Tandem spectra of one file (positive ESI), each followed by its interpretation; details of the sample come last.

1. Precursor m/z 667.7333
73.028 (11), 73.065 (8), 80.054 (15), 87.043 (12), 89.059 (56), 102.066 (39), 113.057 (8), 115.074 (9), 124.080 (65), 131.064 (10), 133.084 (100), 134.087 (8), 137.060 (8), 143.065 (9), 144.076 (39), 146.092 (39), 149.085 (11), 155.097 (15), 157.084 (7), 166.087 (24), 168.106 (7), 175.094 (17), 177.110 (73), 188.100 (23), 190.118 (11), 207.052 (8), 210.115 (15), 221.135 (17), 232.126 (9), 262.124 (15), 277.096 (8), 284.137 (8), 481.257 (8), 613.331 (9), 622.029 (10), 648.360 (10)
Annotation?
Small ions: 89.059 C4H9O2+, 87.043 C4H7O2+, 73.028 C3H5O2+. Commonly read as 89.059 (polyethylene glycol unit), though other structures fit. Retention 298 s.

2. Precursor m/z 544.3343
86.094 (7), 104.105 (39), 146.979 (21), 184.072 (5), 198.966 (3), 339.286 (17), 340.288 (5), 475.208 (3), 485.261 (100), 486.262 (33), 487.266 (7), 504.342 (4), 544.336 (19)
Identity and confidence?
Ion formula C26H52NNaO7P+; adduct and structure open. Retention 380 s.

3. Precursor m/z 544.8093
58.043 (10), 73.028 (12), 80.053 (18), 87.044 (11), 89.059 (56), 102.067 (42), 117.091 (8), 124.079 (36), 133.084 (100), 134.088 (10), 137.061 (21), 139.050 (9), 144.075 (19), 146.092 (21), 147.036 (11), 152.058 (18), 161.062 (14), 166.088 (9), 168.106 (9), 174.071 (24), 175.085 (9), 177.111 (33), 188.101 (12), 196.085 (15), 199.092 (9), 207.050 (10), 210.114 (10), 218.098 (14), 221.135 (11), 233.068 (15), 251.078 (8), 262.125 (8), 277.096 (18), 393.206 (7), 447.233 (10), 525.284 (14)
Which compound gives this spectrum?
Small ions: 144.075 C5H10N3O2+, 73.028 C3H5O2+. Retention 296 s.

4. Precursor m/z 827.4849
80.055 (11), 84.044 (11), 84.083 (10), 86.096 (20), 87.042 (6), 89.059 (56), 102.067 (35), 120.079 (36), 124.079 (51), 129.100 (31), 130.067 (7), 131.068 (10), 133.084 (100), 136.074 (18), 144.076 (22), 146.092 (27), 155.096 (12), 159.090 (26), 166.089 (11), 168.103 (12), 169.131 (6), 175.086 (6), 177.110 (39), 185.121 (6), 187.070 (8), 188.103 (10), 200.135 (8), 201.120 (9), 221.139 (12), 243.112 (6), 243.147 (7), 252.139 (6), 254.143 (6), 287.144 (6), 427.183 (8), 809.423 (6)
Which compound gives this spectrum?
Small ions: 159.090 C10H11N2+, 136.074 C8H10NO+, 89.059 C4H9O2+, 86.096 C5H12N+. Commonly read as 159.090 (tryptophan immonium), 136.074 (tyrosine immonium), 89.059 (polyethylene glycol unit), though other structures fit. Retention 296 s.

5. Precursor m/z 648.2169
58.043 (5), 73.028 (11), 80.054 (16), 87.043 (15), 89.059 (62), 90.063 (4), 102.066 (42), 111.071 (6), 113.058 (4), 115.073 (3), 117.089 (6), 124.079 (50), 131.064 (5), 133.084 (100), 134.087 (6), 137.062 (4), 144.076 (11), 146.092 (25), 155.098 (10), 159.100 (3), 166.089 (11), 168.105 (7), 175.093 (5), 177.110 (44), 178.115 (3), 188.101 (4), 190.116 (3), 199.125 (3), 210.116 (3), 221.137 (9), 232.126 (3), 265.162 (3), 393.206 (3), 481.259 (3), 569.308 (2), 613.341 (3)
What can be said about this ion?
Small ions: 89.059 C4H9O2+, 87.043 C4H7O2+. Commonly read as 89.059 (polyethylene glycol unit), though other structures fit. Retention 294 s.

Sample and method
Species: Homo sapiens
Instrument: impact
Material: intestinal biopsy
Clinical group: inflammatory bowel disease
Keywords: IBD, Biopsy, GNPS, metabolomics
